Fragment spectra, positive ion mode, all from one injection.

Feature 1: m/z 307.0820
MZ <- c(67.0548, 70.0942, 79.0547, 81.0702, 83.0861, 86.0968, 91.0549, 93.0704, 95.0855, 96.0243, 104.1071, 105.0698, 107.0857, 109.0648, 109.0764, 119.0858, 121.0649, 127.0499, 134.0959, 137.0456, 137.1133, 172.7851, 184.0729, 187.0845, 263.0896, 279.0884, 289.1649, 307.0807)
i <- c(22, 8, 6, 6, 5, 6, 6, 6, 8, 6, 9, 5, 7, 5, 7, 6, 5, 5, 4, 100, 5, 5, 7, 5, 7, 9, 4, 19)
annotation <- c(NA, NA, NA, NA, NA, NA, NA, NA, NA, NA, NA, NA, NA, NA, NA, NA, NA, NA, NA, "C5H5N4O+", NA, NA, NA, NA, NA, "C15H11N4O2+ (CO lost)", NA, "C16H11N4O3+ (precursor)")
-> Ion C16H11N4O3+, likely [M+H]+ of C16H10N4O3; structure open. This scan alone may not settle the call. tR 250 s.

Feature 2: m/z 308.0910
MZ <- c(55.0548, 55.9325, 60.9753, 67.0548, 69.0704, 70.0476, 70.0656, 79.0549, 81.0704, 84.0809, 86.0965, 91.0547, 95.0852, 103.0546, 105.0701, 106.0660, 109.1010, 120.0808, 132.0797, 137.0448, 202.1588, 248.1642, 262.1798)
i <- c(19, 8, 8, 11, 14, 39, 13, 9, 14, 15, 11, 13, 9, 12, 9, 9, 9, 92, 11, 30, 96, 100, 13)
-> Small ions: 106.0660 C7H8N+, 105.0701 C8H9+, 103.0546 C8H7+, 91.0547 C7H7+, 86.0965 C5H12N+, 84.0809 C5H10N+, 81.0704 C6H9+, 79.0549 C6H7+, 70.0656 C4H8N+, 69.0704 C5H9+, 67.0548 C5H7+, 55.0548 C4H7+. No confident formula. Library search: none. tR 250 s.

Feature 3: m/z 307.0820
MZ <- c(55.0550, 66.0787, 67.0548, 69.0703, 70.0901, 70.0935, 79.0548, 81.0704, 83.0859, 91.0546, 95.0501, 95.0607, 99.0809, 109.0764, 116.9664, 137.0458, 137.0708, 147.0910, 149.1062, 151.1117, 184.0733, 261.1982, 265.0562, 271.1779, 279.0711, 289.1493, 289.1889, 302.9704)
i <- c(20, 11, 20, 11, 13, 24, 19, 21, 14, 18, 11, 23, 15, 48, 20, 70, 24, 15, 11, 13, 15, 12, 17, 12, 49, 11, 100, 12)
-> Ion formula probably C16H11N4O3+. This scan alone may not settle the call. tR 246 s.

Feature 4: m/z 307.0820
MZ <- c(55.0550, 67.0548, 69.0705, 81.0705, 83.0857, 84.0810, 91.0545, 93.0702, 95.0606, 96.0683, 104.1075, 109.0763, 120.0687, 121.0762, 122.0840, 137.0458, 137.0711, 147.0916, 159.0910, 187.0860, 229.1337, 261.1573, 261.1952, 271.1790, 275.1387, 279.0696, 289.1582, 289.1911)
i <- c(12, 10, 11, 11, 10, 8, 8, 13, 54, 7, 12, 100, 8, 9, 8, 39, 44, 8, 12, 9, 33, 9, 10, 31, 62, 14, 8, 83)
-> Ion formula probably C15H15O7+. This scan alone may not settle the call. tR 245 s.

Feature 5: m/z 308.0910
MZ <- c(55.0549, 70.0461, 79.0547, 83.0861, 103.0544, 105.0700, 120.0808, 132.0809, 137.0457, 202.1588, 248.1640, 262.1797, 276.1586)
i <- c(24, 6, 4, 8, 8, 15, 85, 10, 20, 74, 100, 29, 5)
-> Small ions: 132.0809 C9H10N+, 105.0700 C8H9+, 103.0544 C8H7+, 83.0861 C6H11+, 55.0549 C4H7+. No confident formula. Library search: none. tR 249 s.

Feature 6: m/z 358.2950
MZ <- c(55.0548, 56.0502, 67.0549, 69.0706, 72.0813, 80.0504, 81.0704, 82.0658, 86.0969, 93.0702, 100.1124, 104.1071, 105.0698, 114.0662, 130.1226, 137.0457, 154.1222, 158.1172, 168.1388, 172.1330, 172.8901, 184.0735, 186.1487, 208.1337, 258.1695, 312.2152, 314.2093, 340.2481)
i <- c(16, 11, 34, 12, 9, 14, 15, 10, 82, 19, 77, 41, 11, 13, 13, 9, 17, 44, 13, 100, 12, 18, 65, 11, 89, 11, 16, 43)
annotation <- c("C4H7+", "C3H6N+", "C5H7+", "C5H9+", "C4H10N+", "C5H6N+", "C6H9+", "C5H8N+", "C5H12N+", "C7H9+", "C6H14N+", "C5H14NO+", "C8H9+", NA, "C7H16NO+", NA, "C9H16NO+", "C8H16NO2+", "C10H18NO+", "C9H18NO2+", NA, NA, "C10H20NO2+", NA, "C13H24NO4+", NA, NA, NA)
-> Ion formula probably C20H40NO4+. tR 247 s.

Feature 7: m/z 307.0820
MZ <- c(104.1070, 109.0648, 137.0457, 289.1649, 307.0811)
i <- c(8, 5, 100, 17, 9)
annotation <- c(NA, NA, "C5H5N4O+", NA, "C16H11N4O3+ (precursor)")
-> Ion C16H11N4O3+, likely [M+H]+ of C16H10N4O3; structure open. This scan alone may not settle the call. tR 249 s.

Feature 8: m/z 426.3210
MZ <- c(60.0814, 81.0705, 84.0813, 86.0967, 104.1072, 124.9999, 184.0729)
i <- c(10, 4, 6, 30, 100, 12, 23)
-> Small ions: 104.1072 C5H14NO+, 86.0967 C5H12N+, 84.0813 C5H10N+, 60.0814 C3H10N+. No confident formula. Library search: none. tR 249 s.

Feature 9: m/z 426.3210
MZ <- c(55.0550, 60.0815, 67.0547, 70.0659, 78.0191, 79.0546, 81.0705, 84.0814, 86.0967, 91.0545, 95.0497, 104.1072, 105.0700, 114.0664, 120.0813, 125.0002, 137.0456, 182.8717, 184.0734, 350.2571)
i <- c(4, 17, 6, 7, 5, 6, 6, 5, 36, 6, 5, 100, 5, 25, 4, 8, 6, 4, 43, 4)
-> Small ions: 105.0700 C8H9+, 104.1072 C5H14NO+, 91.0545 C7H7+, 86.0967 C5H12N+, 84.0814 C5H10N+, 81.0705 C6H9+, 79.0546 C6H7+, 70.0659 C4H8N+, 67.0547 C5H7+, 60.0815 C3H10N+. No confident formula. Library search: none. tR 248 s.

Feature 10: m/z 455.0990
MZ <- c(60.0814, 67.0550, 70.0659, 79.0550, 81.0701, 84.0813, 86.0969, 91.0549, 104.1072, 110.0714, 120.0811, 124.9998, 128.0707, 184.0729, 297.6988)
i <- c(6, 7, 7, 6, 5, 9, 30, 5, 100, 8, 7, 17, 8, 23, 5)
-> Small ions: 120.0811 C8H10N+, 104.1072 C5H14NO+, 86.0969 C5H12N+, 84.0813 C5H10N+, 81.0701 C6H9+, 79.0550 C6H7+, 70.0659 C4H8N+, 67.0550 C5H7+, 60.0814 C3H10N+. No confident formula. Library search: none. tR 250 s.

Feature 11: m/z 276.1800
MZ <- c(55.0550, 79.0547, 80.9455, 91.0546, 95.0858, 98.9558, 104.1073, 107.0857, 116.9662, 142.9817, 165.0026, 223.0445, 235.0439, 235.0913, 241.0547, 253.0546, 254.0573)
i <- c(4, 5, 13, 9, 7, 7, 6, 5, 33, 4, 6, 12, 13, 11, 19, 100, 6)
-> Ion formula probably C13H26NO5+. The call may need more than this one scan. Much of the strong signal is not assigned to this ion. tR 248 s.

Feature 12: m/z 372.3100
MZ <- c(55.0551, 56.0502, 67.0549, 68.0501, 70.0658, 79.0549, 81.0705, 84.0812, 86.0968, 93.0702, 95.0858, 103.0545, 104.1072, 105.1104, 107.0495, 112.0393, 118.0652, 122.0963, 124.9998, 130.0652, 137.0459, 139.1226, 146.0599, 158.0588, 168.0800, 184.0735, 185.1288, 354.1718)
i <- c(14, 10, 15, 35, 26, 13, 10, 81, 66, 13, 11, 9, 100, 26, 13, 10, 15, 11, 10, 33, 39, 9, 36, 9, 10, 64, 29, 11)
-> Small ions: 118.0652 C8H8N+, 104.1072 C5H14NO+, 103.0545 C8H7+, 95.0858 C7H11+, 93.0702 C7H9+, 86.0968 C5H12N+, 84.0812 C5H10N+, 81.0705 C6H9+, 79.0549 C6H7+, 70.0658 C4H8N+, 68.0501 C4H6N+, 67.0549 C5H7+, 56.0502 C3H6N+, 55.0551 C4H7+. Formula candidates: C21H42NO4+ (score 0.42, explains 81%). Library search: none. tR 246 s.

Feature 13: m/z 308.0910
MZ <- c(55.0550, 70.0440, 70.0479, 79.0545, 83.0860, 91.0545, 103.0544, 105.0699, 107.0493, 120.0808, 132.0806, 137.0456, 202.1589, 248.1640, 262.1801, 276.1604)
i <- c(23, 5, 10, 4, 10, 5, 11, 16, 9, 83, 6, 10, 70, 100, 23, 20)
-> Small ions: 105.0699 C8H9+, 103.0544 C8H7+, 91.0545 C7H7+, 83.0860 C6H11+, 55.0550 C4H7+. No confident formula. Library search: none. tR 248 s.

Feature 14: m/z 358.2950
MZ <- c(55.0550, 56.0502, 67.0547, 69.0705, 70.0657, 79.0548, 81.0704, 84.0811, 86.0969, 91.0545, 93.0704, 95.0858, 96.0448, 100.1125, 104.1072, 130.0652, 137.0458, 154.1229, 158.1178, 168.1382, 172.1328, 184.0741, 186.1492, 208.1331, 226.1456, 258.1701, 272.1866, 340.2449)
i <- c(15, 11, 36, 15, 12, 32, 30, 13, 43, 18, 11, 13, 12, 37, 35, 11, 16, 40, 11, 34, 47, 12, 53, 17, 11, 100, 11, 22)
annotation <- c("C4H7+", "C3H6N+", "C5H7+", "C5H9+", "C4H8N+", "C6H7+", "C6H9+", "C5H10N+", "C5H12N+", "C7H7+", "C7H9+", "C7H11+", "C5H6NO+", "C6H14N+", "C5H14NO+", "C9H8N+", NA, "C9H16NO+", "C8H16NO2+", "C10H18NO+", "C9H18NO2+", NA, "C10H20NO2+", NA, NA, "C13H24NO4+", "C14H26NO4+ (C6H14 lost)", NA)
-> Ion formula probably C20H40NO4+. tR 246 s.

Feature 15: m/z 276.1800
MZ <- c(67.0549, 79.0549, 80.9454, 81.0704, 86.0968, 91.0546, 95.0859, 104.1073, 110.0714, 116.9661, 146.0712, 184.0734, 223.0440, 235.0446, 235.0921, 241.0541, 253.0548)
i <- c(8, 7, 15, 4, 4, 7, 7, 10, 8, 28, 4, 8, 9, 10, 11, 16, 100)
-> Small ions: 104.1073 C5H14NO+, 95.0859 C7H11+, 91.0546 C7H7+, 79.0549 C6H7+, 67.0549 C5H7+. No confident formula. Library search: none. tR 251 s.

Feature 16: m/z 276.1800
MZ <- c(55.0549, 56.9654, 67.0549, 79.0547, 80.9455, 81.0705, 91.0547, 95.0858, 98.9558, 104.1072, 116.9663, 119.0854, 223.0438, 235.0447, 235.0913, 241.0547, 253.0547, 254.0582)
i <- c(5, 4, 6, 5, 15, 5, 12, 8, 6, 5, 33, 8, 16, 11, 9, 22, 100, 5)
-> Ion formula probably C13H26NO5+. The call may need more than this one scan. Much of the strong signal is not assigned to this ion. tR 249 s.

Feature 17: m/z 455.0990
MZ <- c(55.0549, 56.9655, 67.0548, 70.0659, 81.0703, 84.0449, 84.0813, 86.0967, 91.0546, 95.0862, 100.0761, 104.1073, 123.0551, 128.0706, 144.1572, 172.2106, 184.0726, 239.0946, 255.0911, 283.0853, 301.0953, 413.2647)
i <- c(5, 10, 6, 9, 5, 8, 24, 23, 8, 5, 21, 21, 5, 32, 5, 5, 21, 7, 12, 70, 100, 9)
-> Reads as metal adduct ion. tR 246 s.

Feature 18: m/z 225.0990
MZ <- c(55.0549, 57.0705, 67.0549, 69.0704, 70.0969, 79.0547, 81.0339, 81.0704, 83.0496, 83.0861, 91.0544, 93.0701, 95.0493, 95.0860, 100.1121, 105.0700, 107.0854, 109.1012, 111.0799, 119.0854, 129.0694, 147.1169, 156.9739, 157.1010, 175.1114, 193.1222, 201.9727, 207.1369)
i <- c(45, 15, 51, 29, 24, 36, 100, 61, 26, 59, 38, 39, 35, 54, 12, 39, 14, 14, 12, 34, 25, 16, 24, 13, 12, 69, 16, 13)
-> Small ions: 105.0700 C8H9+, 100.1121 C6H14N+, 95.0860 C7H11+, 93.0701 C7H9+, 91.0544 C7H7+, 83.0861 C6H11+, 81.0704 C6H9+, 79.0547 C6H7+, 69.0704 C5H9+, 67.0549 C5H7+, 57.0705 C4H9+, 55.0549 C4H7+. No confident formula. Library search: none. tR 251 s.

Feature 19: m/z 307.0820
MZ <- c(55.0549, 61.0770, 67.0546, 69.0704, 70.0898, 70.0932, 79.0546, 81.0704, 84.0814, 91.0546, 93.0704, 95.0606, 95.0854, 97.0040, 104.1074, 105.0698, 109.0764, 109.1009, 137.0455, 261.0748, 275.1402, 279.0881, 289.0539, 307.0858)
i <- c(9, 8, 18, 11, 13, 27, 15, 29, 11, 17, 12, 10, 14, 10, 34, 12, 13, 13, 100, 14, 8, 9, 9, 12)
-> Ion formula probably C16H11N4O3+. This scan alone may not settle the call. tR 248 s.

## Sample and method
Source: Papio
Acquired on: Q Exactive
Preparation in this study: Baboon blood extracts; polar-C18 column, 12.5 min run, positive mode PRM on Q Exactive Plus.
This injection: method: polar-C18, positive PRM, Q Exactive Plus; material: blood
Title: Massive UTEP BB Pos PRM 04192019
